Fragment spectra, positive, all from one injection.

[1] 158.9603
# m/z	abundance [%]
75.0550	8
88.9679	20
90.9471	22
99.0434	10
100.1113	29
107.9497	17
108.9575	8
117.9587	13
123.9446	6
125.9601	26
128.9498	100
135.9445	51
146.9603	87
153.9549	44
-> Likely inorganic or metal-containing ion. RT 1.3 min.

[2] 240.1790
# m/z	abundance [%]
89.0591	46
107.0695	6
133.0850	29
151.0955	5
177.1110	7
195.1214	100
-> [M+NH4]+ of C10H22O5, probably 3,6,9,12-Tetraoxatetradecan-1-ol, CCOCCOCCOCCOCCO. Class: Organooxygen compounds. RT 1.2 min.
Peak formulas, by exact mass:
- 89.0591 C4H9O2+
- 107.0695 C4H11O3+
- 151.0955 C6H15O4+ (loss of C4H11NO)
- 177.1110 C8H17O4+ (loss of C2H9NO)
- 195.1214 C8H19O5+ (loss of C2H7N)
Candidates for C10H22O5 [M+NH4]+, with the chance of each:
- 3,6,9,12-Tetraoxatetradecan-1-ol, CCOCCOCCOCCOCCO 0.73
- something else 0.27

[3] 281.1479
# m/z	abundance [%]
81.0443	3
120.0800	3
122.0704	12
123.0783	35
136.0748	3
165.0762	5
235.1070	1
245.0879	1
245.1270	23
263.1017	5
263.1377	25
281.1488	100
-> The ion is C14H21N2O4+. RT 1.1 min.

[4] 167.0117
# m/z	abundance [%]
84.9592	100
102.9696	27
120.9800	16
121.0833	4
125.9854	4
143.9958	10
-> Likely inorganic or metal-containing ion. RT 1.3 min.

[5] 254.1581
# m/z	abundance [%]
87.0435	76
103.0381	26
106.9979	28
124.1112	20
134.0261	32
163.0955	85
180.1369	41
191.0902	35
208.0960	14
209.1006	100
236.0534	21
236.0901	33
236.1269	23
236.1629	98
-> Likely formula C10H20O6 ([M+NH4]+, ion C10H24NO6+). RT 1.6 min.
Peak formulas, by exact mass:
- 87.0435 C4H7O2+
- 103.0381 C4H7O3+
- 163.0955 C7H15O4+ (loss of C3H9NO2)
- 191.0902 C8H15O5+ (loss of C2H9NO)
- 209.1006 C8H17O6+ (loss of C2H7N)

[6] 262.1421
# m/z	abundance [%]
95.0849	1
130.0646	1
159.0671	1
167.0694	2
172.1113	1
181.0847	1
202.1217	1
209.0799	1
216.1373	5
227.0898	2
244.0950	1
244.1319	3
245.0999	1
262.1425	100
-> Likely formula C15H19NO3 ([M+H]+, ion C15H20NO3+). RT 1.4 min.
Peak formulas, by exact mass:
- 95.0849 C7H11+
- 130.0646 C9H8N+
- 159.0671 C10H9NO+•
- 167.0694 C9H11O3+ (loss of C6H9N)
- 172.1113 C12H14N+ (loss of C3H6O3)
- 181.0847 C10H13O3+ (loss of C5H7N)
- 202.1217 C13H16NO+ (loss of C2H4O2)
- 216.1373 C14H18NO+ (loss of CH2O2)
- 244.1319 C15H18NO2+ (loss of H2O)
- 262.1425 C15H20NO3+ precursor

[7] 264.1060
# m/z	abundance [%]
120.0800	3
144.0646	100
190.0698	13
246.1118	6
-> Likely formula C10H17NO7 ([M+H]+, ion C10H18NO7+). RT 1.2 min.
Peak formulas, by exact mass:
- 144.0646 C6H10NO3+
- 190.0698 C7H12NO5+ (loss of C3H6O2)
Candidates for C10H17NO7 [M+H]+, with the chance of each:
- CC(O)C(NC(CCCC(=O)O)C(=O)O)C(=O)O 0.10
- 2-acetamido-5-(2,3-dihydroxypropoxy)-5-oxopentanoic acid, CC(=O)NC(CCC(=O)OCC(O)CO)C(=O)O 0.08
- something else 0.82

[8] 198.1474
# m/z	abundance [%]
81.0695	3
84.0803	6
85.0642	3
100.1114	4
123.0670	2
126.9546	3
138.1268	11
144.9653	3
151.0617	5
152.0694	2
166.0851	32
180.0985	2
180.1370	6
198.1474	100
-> The ion is C11H20NO2+. RT 1.4 min.

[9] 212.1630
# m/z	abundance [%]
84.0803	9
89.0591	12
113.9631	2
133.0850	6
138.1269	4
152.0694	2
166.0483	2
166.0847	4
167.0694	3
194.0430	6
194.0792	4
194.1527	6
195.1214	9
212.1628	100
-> Best ion formula, uncertain: C12H22NO2+. RT 1.7 min.

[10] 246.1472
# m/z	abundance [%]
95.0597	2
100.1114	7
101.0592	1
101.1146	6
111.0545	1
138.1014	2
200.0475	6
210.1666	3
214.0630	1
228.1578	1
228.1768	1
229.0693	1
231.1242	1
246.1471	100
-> Best ion formula, uncertain: C15H20NO2+. A better scan would help confirm this. RT 1.3 min.

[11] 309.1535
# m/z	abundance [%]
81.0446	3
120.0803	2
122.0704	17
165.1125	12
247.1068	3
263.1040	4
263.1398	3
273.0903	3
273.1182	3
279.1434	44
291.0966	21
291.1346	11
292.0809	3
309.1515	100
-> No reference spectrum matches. Formula: undetermined. Mass differences fit CH2O to 279.1434. Fragments with one fitting formula: 165.1125 C8H13N4+, 122.0704 C6H8N3+, 81.0446 C4H5N2+. RT 1.5 min.

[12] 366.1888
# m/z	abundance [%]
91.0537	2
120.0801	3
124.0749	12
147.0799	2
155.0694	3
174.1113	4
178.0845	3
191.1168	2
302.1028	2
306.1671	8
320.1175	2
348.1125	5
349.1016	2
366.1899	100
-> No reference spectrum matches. Formula: undetermined. Mass differences fit C2H4O2 to 306.1671. Fragments with one fitting formula: 174.1113 C8H16NO3+, 155.0694 C8H11O3+, 124.0749 C7H10NO+, 120.0801 C8H10N+, 91.0537 C7H7+. RT 1.5 min.

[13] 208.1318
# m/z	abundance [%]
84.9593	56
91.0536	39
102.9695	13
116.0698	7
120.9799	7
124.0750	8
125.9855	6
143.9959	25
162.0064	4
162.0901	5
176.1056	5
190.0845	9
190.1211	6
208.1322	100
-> The ion is C12H18NO2+. RT 1.2 min.

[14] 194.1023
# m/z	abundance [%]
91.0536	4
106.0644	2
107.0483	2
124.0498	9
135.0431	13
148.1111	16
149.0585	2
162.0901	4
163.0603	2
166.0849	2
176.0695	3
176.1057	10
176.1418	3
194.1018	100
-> Best ion formula, uncertain: C8H12N5O+. RT 1.6 min.

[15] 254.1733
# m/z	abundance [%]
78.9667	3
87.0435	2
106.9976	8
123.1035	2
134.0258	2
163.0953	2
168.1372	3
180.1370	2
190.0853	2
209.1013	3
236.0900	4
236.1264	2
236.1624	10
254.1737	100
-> Best ion formula, uncertain: C14H24NO3+. RT 1.4 min.

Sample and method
Source given for the study: environmental samples
Instrument: Q Exactive
Extract: PPL solid-phase extraction
Bloom: 3
Setting: BEAST 2018 mesocosm experiment
Material: seawater dissolved organic matter
Data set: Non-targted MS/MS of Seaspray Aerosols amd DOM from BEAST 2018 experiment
